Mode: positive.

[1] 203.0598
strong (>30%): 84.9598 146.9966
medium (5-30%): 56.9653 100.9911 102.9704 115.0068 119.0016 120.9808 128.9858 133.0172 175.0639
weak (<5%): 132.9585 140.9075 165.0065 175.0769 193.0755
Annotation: Reads as calcium adduct ion (CaC7H15O4+). Estimated probability 0.83. RT = 61 s

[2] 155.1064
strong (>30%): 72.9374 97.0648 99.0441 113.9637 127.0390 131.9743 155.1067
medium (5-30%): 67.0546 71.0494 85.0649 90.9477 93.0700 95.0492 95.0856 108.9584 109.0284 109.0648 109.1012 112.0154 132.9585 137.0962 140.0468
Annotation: Tentative composition C9H15O2+. Possibly formed in the source. Some main peaks are unassigned, so the spectrum may be mixed. RT = 92 s

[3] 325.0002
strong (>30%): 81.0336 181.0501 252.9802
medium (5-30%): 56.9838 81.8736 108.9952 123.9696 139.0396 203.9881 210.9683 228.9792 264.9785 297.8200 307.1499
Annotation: Mass differences fit C2H4O2 to 264.9785. Fragments with one fitting formula: 139.0396 C7H7O3+, 81.0336 C5H5O+. Formula candidates: C13H9O8S+, score 0.31. RT = 95 s

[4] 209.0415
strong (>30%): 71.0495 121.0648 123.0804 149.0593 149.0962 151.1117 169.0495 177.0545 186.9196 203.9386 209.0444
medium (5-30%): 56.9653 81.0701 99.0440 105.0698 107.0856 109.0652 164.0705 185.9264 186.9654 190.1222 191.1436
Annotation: Ion formula C8H10NaO5+; adduct and structure open. Another ion of the same compound would help confirm this. RT = 103 s

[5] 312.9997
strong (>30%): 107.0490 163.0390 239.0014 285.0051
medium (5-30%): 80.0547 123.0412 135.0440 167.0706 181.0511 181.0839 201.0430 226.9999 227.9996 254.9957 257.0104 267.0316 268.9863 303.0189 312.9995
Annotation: Mass differences fit CO to 285.0051, C3H2O3 to 226.9999. Formula candidates: C10H12NaO6P2+, score 0.12. RT = 112 s

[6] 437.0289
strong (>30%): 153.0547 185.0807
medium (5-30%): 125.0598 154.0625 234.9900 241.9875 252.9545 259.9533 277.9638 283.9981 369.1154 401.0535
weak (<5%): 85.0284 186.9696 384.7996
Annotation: Fragments with one fitting formula: 153.0547 C8H9O3+, 125.0598 C7H9O2+. RT = 118 s

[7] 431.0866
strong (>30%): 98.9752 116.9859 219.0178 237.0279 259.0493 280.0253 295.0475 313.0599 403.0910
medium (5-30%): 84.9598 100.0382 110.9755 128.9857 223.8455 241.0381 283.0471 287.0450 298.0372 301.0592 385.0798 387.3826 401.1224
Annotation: Likely metal adduct ion. Estimated probability 0.73. RT = 118 s

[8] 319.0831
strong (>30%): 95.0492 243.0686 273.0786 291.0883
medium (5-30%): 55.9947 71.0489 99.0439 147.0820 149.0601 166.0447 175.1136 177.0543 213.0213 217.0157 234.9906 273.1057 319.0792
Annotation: Mass differences fit CO to 291.0883, CH2O2 to 273.0786. Fragments with one fitting formula: 95.0492 C6H7O+. Formula candidates: C13H19O7S+, score 0.17. RT = 137 s

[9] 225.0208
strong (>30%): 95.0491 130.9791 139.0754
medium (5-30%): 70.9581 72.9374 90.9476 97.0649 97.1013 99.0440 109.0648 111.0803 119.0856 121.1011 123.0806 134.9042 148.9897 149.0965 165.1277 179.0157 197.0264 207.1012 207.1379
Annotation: Mass differences fit CO to 197.0264, CH2O2 to 179.0157. RT = 152 s

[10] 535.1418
strong (>30%): 535.1403 [precursor]
medium (5-30%): 135.1168 [C10H15+] 181.0495 [C9H9O4+] 211.1693 [C13H23O2+] 249.1124 [C14H17O4+]
weak (<5%): 55.9614 85.0285 [C4H5O2+] 109.1008 [C8H13+] 167.0703 [C9H11O3+] 175.1494 193.1584 [C13H21O+] 205.0477 [C9H10NaO4+] 248.9819 365.0822
Annotation: C23H28NaO13+; most likely C23H28O13 as [M+Na]+. No structure assigned. This scan alone may not settle the call. Estimated probability 0.70. RT = 178 s

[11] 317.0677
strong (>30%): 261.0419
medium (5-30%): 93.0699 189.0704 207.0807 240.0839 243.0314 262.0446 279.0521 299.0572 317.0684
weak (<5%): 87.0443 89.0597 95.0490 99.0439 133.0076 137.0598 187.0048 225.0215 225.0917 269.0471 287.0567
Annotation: Fragments with one fitting formula: 93.0699 C7H9+. Formula candidates: C16H14ClN2O3+, score 0.10. RT = 189 s

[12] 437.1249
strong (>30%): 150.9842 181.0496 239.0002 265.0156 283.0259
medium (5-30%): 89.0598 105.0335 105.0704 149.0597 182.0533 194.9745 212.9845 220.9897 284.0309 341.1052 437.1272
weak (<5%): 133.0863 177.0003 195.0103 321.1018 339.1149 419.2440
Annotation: Fragments with one fitting formula: 105.0704 C8H9+, 89.0598 C4H9O2+. RT = 208 s

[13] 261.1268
strong (>30%): 261.1279 [precursor]
medium (5-30%): 95.0493 [C6H7O+] 107.0856 [C8H11+] 157.1009 [C12H13+] 175.1117 205.0658 [C15H9O+ (C4H8 lost)] 219.0808 [C16H11O+ (C3H6 lost)] 233.0978 233.1331 [C18H17+ (CO lost)] 243.1165 [C19H15+ (H2O lost)]
weak (<5%): 93.0699 [C7H9+] 95.0855 [C7H11+] 109.0646 [C7H9O+] 121.0649 [C8H9O+] 133.1013 135.0805 [C9H11O+] 145.0651 [C10H9O+] 149.0963 159.1169 163.1120 201.1636 232.0884 [C17H12O+•]
Annotation: Ion formula C19H17O+; adduct and structure open. Estimated probability 0.96. RT = 209 s

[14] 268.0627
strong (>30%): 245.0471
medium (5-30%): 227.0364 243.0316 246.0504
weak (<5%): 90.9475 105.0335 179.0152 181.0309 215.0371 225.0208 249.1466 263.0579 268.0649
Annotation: Reads as iron adduct ion (FeC11H18NO3+). Estimated probability 0.57. RT = 211 s

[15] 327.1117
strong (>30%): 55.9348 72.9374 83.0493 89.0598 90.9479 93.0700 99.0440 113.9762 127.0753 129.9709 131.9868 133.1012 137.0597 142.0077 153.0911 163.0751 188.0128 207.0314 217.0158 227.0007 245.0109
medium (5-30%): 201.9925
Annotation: Fragments with one fitting formula: 133.1012 C10H13+, 93.0700 C7H9+, 89.0598 C4H9O2+, 83.0493 C5H7O+. RT = 217 s

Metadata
Instrument: Q Exactive
Sample: method: C18 RP-UHPLC Q Exactive positive; run type: blank
Data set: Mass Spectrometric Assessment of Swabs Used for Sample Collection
Tags: Swab, metabolomics, GNPS, feces
